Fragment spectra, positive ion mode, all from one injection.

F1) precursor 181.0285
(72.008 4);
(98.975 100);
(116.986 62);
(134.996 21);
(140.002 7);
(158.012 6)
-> Reads as calcium adduct ion (CaC6H9N2O2+). Eluted at 132 s.

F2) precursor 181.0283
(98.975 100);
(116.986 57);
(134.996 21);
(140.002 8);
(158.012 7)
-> Reads as calcium adduct ion (CaC6H9N2O2+). Eluted at 152 s.

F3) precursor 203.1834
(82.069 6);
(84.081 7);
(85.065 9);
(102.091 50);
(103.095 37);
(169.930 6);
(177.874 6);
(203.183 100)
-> Tentatively 4-Hydroxy-1-(2-hydroxyethyl)-2,2,6,6-tetramethylpiperidine, CC1(C)CC(O)CC(C)(C)N1CCO (C11H23NO2, [M+H]+). The selected precursor is its M+1 isotope peak. Eluted at 90 s.

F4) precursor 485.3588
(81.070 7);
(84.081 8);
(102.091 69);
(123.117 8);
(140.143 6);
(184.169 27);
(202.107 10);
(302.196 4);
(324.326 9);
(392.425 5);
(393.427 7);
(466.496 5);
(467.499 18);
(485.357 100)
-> Ion C26H49N2O6+, likely [M+H]+ of C26H48N2O6; structure open. Eluted at 50 s.
Ranked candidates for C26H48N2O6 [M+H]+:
- CC1(C)CC(OC(=O)CCC(=O)OC2CC(C)(C)N(CCO)C(C)(C)C2)CC(C)(C)N1CCO 0.35
- CCON1C(C)(C)CC(OC(=O)CCC(=O)OC2CC(C)(C)N(OCC)C(C)(C)C2)CC1(C)C 0.06
- CC1(C)CC(C(CC(=O)O)(C(=O)O)C2CC(C)(C)N(CCO)C(C)(C)C2)CC(C)(C)N1CCO 0.04
- CC(O)N1C(C)(C)CC(OC(=O)CCC(=O)OC2CC(C)(C)N(C(C)O)C(C)(C)C2)CC1(C)C 0.04
- other 0.51

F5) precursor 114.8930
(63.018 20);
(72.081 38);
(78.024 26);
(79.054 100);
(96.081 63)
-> Unassigned. Eluted at 101 s.

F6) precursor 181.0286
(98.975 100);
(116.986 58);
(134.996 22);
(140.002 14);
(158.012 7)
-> Reads as calcium adduct ion (CaC6H9N2O2+). Eluted at 55 s.

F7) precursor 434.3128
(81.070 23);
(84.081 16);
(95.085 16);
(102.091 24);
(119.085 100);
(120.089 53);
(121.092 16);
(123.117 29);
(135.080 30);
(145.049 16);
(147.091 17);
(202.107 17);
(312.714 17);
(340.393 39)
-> By mass alone: 135.080 C9H11O+, 123.117 C9H15+, 119.085 C9H11+, 102.091 C5H12NO+, 81.070 C6H9+. Eluted at 49 s.

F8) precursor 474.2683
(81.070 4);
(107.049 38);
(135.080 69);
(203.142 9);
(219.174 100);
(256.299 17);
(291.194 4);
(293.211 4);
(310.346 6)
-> By mass alone: 135.080 C9H11O+, 107.049 C7H7O+. Tentative formulas, best first: C23H40NO9+, score 0.18. Eluted at 50 s.

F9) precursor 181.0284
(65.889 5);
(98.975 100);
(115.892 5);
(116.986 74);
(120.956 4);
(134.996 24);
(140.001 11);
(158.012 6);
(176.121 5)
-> Reads as calcium adduct ion (CaC6H9N2O2+). Eluted at 121 s.

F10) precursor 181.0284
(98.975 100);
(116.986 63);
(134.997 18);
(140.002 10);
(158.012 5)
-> Reads as calcium adduct ion (CaC6H9N2O2+). Eluted at 137 s.

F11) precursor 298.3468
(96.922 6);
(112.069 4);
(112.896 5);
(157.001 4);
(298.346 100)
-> The ion is C20H44N+. Eluted at 120 s.

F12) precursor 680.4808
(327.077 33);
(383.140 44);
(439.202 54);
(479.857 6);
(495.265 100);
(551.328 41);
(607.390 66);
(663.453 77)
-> [M+NH4]+ of C42H63O4P, probably Tris(2,4-di-tert-butylphenyl)phosphate, CC(C)(C)c1ccc(OP(=O)(Oc2ccc(C(C)(C)C)cc2C(C)(C)C)Oc2ccc(C(C)(C)C)cc2C(C)(C)C)c(C(C)(C)C)c1. Eluted at 57 s.
Ranked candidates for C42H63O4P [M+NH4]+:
- Tris(2,4-di-tert-butylphenyl)phosphate, CC(C)(C)c1ccc(OP(=O)(Oc2ccc(C(C)(C)C)cc2C(C)(C)C)Oc2ccc(C(C)(C)C)cc2C(C)(C)C)c(C(C)(C)C)c1 0.83
- other 0.17

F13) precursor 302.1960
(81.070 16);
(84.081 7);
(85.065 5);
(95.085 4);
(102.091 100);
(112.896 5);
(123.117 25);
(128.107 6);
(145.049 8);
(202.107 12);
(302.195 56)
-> [M+H]+ of C15H27NO5; a weak lead is CC1(C)CC(OC(=O)CCC(=O)O)CC(C)(C)N1CCO or something close to it. Eluted at 65 s.
Ranked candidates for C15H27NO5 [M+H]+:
- CC1(C)CC(O)CC(C)(C)N1CCOC(=O)CCC(=O)O 0.30
- CC1(C)CC(OC(=O)CCC(=O)O)CC(C)(C)N1CCO 0.30
- other 0.40

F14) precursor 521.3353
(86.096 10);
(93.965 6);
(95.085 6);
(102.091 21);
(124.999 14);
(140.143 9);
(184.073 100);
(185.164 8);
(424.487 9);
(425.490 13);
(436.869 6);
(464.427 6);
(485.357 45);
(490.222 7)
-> Neutral losses: HCl to 485.357. By mass alone: 140.143 C9H18N+, 102.091 C5H12NO+, 95.085 C7H11+, 86.096 C5H12N+. Eluted at 50 s.

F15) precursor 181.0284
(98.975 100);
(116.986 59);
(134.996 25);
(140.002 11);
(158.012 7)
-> Reads as calcium adduct ion (CaC6H9N2O2+). Eluted at 61 s.

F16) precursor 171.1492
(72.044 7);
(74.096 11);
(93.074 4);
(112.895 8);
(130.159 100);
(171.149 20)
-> Ion formula probably C9H19N2O+. A better scan would help confirm this. Some main peaks are unassigned, so the spectrum may be mixed. Eluted at 94 s.

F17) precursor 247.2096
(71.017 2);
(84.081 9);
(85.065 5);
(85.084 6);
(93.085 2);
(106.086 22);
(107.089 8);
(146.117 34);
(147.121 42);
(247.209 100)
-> Ion C13H28NO3+, likely [M+H]+ of C13H27NO3; structure open. The selected precursor is its M+1 isotope peak. Eluted at 80 s.

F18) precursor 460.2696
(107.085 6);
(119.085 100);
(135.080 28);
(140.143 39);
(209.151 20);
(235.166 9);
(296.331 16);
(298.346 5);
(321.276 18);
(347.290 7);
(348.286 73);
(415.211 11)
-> Neutral losses: C2H7N to 415.211. By mass alone: 140.143 C9H18N+, 135.080 C9H11O+, 119.085 C9H11+, 107.085 C8H11+. Eluted at 50 s.

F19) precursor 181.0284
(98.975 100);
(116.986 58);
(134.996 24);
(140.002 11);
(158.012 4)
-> Reads as calcium adduct ion (CaC6H9N2O2+). Eluted at 66 s.

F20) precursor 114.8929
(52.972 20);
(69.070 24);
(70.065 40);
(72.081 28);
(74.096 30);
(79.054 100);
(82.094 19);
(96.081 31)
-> No confident match or formula. Eluted at 148 s.

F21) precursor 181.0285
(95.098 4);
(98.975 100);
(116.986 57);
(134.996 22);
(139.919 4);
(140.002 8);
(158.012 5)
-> Reads as calcium adduct ion (CaC6H9N2O2+). Eluted at 126 s.

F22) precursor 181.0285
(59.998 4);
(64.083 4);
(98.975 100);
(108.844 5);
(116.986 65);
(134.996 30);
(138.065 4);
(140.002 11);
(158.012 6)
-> Reads as calcium adduct ion (CaC6H9N2O2+). Eluted at 116 s.

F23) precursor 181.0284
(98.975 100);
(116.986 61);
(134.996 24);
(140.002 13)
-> Reads as calcium adduct ion (CaC6H9N2O2+). Eluted at 76 s.

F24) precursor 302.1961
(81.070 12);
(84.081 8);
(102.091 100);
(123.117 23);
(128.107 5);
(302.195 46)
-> Tentatively CC1(C)CC(OC(=O)CCC(=O)O)CC(C)(C)N1CCO (C15H27NO5, [M+H]+). Eluted at 76 s.
Ranked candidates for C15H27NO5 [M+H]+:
- CC1(C)CC(OC(=O)CCC(=O)O)CC(C)(C)N1CCO 0.65
- CC1(C)CC(O)CC(C)(C)N1CCOC(=O)CCC(=O)O 0.05
- CCON1C(C)(C)CC(OC(=O)CCC(=O)O)CC1(C)C 0.04
- CC(O)N1C(C)(C)CC(OC(=O)CCC(=O)O)CC1(C)C 0.03
- other 0.23

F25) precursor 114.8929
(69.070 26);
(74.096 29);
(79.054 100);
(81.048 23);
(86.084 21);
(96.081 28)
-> Unassigned. Eluted at 122 s.

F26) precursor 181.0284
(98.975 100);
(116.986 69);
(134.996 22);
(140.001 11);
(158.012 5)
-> Reads as calcium adduct ion (CaC6H9N2O2+). Eluted at 158 s.

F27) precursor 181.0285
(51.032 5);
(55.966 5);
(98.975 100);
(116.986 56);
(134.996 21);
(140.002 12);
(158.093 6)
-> Likely inorganic or metal-containing ion. Eluted at 112 s.

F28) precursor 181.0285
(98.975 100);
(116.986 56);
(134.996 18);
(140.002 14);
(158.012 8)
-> Reads as calcium adduct ion (CaC6H9N2O2+). Eluted at 142 s.

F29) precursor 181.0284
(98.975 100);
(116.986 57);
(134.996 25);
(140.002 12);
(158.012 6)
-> Reads as calcium adduct ion (CaC6H9N2O2+). Eluted at 71 s.

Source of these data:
Acquired on: Thermo Fusion
Run type: standard
Material: metabolite standards
Method: positive ion mode
Data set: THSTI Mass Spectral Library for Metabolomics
Keywords: metabolomics, standards
